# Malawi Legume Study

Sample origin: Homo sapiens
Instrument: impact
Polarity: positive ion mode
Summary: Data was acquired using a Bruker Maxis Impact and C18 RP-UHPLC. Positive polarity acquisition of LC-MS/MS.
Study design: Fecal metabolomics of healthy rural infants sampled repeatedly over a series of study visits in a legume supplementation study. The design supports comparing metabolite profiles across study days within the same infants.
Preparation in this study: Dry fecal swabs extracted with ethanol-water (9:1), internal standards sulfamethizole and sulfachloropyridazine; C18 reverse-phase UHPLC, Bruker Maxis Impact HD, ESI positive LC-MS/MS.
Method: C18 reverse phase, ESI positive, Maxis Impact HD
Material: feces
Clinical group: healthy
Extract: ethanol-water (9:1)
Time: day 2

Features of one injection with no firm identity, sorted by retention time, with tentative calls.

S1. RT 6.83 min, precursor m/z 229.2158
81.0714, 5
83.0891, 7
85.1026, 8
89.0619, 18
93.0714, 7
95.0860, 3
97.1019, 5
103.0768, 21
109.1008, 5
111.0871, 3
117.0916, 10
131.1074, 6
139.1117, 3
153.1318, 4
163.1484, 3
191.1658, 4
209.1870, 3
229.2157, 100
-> Likely formula C14H28O2 ([M+H]+, ion C14H29O2+). Likely class: Fatty Acyls. (p = 0.96).
Peak assignments: m/z 81.0714 C6H9+; m/z 85.1026 C6H13+; m/z 93.0714 C7H9+; m/z 95.0860 C7H11+; m/z 97.1019 C7H13+; m/z 103.0768 C5H11O2+; m/z 109.1008 C8H13+; m/z 117.0916 C6H13O2+; m/z 131.1074 C7H15O2+; m/z 163.1484 C12H19+; m/z 229.2157 C14H29O2+ (precursor)

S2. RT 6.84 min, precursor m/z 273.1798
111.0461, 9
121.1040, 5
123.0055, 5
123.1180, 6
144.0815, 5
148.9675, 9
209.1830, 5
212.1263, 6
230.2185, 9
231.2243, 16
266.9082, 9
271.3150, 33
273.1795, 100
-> Small ions: 123.1180 C9H15+.

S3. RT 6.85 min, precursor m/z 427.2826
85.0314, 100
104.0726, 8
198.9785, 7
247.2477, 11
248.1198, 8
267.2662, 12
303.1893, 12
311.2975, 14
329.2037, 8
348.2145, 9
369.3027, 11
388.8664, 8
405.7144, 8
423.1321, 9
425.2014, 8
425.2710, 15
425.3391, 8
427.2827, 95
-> Tentative composition C25H40NaO4+. This scan alone may not settle the call.

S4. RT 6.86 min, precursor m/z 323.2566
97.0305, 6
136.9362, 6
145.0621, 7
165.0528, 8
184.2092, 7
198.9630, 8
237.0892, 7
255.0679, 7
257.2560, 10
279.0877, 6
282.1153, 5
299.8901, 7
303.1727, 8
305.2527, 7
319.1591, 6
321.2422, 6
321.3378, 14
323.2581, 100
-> Tentative composition C20H35O3+. This scan alone may not settle the call.

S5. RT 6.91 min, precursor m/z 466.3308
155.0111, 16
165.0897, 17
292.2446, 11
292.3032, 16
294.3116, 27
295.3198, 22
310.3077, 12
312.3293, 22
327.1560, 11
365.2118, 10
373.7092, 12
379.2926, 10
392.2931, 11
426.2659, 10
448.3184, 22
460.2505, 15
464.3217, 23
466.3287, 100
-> Composition C23H49NO6P+; not identified further. This scan alone may not settle the call.

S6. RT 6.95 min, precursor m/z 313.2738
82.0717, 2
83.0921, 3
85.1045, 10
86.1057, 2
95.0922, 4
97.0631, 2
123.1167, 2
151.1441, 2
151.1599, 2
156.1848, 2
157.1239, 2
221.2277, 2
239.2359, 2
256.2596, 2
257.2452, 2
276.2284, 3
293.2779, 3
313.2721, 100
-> Tentative composition C19H37O3+. This scan alone may not settle the call.

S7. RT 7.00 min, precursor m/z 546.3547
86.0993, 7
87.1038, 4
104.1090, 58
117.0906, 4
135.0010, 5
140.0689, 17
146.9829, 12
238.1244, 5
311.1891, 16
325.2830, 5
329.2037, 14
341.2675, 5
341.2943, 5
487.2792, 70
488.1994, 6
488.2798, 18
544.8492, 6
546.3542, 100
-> Likely the lipid LPC 18:0 (C26H54NO7P, [M+Na]+). (p = 0.72).
Peak assignments: m/z 117.0906 C6H13O2+; m/z 140.0689 C5H11NNaO2+; m/z 487.2792 C23H45NaO7P+; m/z 546.3542 C26H54NNaO7P+ (precursor)

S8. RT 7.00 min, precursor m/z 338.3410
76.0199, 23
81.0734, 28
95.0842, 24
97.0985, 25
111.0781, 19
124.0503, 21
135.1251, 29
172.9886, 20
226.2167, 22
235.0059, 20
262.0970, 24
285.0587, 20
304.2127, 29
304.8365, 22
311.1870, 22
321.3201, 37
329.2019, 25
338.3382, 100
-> Composition C22H44NO+; not identified further. This scan alone may not settle the call.

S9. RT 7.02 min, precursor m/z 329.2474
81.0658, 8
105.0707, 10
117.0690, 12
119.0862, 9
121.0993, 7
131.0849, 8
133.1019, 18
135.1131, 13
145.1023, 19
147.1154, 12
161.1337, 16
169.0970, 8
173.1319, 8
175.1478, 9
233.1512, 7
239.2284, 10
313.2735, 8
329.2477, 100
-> Tentative composition C22H33O2+. (p = 0.84).
Peak assignments: m/z 105.0707 C8H9+; m/z 117.0690 C9H9+; m/z 119.0862 C9H11+; m/z 131.0849 C10H11+; m/z 133.1019 C10H13+; m/z 145.1023 C11H13+; m/z 147.1154 C11H15+; m/z 161.1337 C12H17+; m/z 173.1319 C13H17+; m/z 175.1478 C13H19+; m/z 329.2477 C22H33O2+ (precursor)

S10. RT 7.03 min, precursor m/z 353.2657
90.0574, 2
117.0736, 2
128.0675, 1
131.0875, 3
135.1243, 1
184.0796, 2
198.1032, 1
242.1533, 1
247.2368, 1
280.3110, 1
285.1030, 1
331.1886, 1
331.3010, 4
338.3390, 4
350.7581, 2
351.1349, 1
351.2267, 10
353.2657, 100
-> Composition C19H38NaO4+; not identified further. Another ion of the same compound would help confirm this.

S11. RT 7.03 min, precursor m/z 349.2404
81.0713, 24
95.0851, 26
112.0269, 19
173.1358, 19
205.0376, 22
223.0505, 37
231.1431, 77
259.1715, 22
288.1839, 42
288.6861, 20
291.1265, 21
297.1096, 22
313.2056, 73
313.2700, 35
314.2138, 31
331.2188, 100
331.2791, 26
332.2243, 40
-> Tentative composition C21H33O4+. This spectrum alone may not be enough to confirm it. Much of the strong signal is not assigned to this ion.

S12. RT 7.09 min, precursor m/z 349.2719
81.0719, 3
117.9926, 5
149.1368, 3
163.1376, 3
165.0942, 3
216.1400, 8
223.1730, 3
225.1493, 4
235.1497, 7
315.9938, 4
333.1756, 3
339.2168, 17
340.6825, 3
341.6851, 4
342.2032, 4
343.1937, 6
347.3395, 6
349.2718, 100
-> Tentative composition C22H37O3+. This scan alone may not settle the call.

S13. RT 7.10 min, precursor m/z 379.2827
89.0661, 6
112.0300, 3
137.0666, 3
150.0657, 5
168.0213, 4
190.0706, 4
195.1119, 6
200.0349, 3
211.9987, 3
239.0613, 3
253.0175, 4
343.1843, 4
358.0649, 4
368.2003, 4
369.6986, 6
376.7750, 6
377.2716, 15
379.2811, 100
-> Tentative composition C23H39O4+. This scan alone may not settle the call.

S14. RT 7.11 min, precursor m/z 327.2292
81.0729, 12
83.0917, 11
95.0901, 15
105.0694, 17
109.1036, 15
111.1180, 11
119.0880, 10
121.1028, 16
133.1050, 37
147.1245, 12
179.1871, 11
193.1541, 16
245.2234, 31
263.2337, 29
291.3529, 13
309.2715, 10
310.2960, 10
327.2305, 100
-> Tentative composition C20H32NaO2+. This scan alone may not settle the call.

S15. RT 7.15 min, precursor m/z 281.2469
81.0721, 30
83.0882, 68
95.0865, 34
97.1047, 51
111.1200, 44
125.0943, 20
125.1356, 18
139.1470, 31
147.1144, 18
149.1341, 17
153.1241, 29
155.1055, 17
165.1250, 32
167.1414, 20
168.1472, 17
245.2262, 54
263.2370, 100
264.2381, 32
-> Composition C18H33O2+; not identified further. This scan alone may not settle the call. Much of the strong signal is not assigned to this ion.

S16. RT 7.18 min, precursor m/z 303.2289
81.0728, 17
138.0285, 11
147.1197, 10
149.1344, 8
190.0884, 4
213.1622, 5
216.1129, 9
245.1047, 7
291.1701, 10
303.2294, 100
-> Tentative composition C18H32NaO2+. This scan alone may not settle the call.

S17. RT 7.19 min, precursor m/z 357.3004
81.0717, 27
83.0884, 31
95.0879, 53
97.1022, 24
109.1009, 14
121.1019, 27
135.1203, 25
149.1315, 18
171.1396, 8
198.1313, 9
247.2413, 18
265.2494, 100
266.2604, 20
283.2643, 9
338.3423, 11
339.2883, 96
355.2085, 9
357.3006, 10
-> Composition C21H41O4+; not identified further. Likely class: Glycerolipids. (p = 1.00).
Peak assignments: m/z 81.0717 C6H9+; m/z 97.1022 C7H13+; m/z 109.1009 C8H13+; m/z 121.1019 C9H13+; m/z 149.1315 C11H17+; m/z 171.1396 C10H19O2+; m/z 247.2413 C18H31+; m/z 283.2643 C18H35O2+; m/z 339.2883 C21H39O3+; m/z 357.3006 C21H41O4+ (precursor)

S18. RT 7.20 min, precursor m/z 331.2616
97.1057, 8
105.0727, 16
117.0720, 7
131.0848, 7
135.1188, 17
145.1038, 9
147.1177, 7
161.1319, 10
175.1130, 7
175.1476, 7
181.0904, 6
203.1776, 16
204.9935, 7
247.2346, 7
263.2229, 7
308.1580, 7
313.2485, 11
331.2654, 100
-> Small ions: 147.1177 C11H15+, 135.1188 C10H15+.

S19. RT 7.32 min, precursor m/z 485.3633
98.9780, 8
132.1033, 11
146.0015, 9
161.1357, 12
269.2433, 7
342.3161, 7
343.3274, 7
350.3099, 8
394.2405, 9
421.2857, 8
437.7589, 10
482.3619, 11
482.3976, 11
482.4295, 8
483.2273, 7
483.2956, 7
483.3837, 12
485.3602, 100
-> Tentative composition C31H49O4+. This scan alone may not settle the call.

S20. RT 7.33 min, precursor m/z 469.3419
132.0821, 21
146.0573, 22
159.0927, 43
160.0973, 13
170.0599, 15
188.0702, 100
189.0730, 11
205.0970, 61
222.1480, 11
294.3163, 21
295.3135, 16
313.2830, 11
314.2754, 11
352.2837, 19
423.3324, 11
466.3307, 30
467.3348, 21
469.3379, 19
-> Likely the lipid FA 18:1 amide of tryptophan (C29H44N2O3, [M+H]+). (p = 0.74).
Peak assignments: m/z 132.0821 C9H10N+; m/z 159.0927 C10H11N2+; m/z 170.0599 C11H8NO+; m/z 188.0702 C11H10NO2+; m/z 205.0970 C11H13N2O2+; m/z 222.1480 C13H20NO2+; m/z 294.3163 C20H40N+; m/z 295.3135 C19H39N2+; m/z 313.2830 C18H37N2O2+; m/z 352.2837 C21H38NO3+

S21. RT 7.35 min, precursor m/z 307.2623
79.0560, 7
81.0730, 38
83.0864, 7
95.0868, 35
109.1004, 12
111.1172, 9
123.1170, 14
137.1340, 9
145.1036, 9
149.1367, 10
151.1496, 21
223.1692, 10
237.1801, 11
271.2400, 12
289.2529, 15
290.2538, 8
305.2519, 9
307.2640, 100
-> Composition C20H35O2+; not identified further. (p = 0.99).
Peak assignments: m/z 79.0560 C6H7+; m/z 83.0864 C6H11+; m/z 95.0868 C7H11+; m/z 109.1004 C8H13+; m/z 111.1172 C8H15+; m/z 123.1170 C9H15+; m/z 137.1340 C10H17+; m/z 151.1496 C11H19+; m/z 223.1692 C14H23O2+; m/z 271.2400 C20H31+; m/z 289.2529 C20H33O+; m/z 307.2640 C20H35O2+ (precursor)

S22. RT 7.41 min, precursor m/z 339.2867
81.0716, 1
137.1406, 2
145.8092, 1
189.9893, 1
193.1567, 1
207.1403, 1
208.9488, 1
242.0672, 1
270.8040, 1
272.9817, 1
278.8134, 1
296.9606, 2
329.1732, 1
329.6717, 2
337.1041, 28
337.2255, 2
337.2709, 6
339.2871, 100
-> Tentative composition C21H39O3+. This scan alone may not settle the call.

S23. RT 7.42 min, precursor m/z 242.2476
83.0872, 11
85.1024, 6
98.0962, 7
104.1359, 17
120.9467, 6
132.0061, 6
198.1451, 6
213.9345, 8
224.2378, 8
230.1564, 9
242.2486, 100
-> Tentative composition C15H32NO+. This scan alone may not settle the call.

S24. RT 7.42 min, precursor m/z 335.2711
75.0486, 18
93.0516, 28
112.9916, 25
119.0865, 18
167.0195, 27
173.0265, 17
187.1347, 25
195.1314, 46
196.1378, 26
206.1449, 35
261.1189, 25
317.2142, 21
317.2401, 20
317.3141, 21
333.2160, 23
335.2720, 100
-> Tentative composition C20H35N2O2+. This scan alone may not settle the call. Much of the strong signal is not assigned to this ion.

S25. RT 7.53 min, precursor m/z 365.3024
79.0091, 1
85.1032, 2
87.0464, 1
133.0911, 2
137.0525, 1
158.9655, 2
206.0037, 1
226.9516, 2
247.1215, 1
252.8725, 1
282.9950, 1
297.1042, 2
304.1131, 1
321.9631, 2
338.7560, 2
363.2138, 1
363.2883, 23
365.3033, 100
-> Tentative composition C23H41O3+. This scan alone may not settle the call.
